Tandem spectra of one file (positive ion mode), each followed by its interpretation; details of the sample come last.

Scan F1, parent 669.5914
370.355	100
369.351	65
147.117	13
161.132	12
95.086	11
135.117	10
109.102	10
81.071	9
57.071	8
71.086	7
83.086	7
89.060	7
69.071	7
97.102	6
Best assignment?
Low-mass fragments fit 109.102 C8H13+, 97.102 C7H13+, 95.086 C7H11+, 89.060 C4H9O2+, 83.086 C6H11+, 81.071 C6H9+, 71.086 C5H11+, 69.071 C5H9+, 57.071 C4H9+. Energy setting: 25.

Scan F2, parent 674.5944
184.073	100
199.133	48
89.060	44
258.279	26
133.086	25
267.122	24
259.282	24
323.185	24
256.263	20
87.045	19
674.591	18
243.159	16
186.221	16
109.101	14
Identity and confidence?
Low-mass fragments fit 109.101 C8H13+, 89.060 C4H9O2+, 87.045 C4H7O2+. Possible markers: 89.060 (polyethylene glycol unit). Energy setting: 25.

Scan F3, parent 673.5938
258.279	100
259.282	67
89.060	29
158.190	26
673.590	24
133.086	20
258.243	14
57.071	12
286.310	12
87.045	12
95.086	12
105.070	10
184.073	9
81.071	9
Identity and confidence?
Low-mass fragments fit 105.070 C8H9+, 95.086 C7H11+, 89.060 C4H9O2+, 87.045 C4H7O2+, 81.071 C6H9+, 57.071 C4H9+. Possible markers: 89.060 (polyethylene glycol unit). Energy setting: 25.

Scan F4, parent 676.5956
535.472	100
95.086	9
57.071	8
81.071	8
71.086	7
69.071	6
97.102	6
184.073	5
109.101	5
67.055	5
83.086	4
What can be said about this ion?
Low-mass fragments fit 97.102 C7H13+, 95.086 C7H11+, 81.071 C6H9+, 71.086 C5H11+, 69.071 C5H9+, 57.071 C4H9+. Energy setting: 25.

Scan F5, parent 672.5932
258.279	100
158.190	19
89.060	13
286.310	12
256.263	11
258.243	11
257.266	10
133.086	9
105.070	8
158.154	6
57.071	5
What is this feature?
Best ion formula, uncertain: C43H78NO4+. This spectrum alone may not be enough to confirm it. Energy setting: 25.

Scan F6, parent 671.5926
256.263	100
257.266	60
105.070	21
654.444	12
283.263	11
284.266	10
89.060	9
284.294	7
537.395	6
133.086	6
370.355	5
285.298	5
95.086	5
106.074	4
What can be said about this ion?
Low-mass fragments fit 105.070 C8H9+, 89.060 C4H9O2+. Energy setting: 25.

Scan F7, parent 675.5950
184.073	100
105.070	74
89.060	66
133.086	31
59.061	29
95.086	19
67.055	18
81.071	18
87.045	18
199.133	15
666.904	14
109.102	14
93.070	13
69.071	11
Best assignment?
Low-mass fragments fit 109.102 C8H13+, 105.070 C8H9+, 95.086 C7H11+, 93.070 C7H9+, 89.060 C4H9O2+, 87.045 C4H7O2+, 81.071 C6H9+, 69.071 C5H9+, 67.055 C5H7+, 59.061 C2H7N2+. Possible markers: 89.060 (polyethylene glycol unit). Energy setting: 25.

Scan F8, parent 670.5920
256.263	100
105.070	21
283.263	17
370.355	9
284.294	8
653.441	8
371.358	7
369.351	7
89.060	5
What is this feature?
Low-mass fragments fit 105.070 C8H9+, 89.060 C4H9O2+. Energy setting: 25.

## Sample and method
Organism: Mus musculus
Acquired on: Thermo Q Exactive Plus Orbitrap
Study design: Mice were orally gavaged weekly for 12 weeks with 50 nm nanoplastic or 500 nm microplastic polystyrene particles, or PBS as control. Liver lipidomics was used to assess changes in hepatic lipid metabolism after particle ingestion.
Material: liver
Dose: 100 mg/kg body weight weekly
Time: 12 weeks
Treatment: 500 nm polystyrene microplastic
Sample: condition: 500 nm
Data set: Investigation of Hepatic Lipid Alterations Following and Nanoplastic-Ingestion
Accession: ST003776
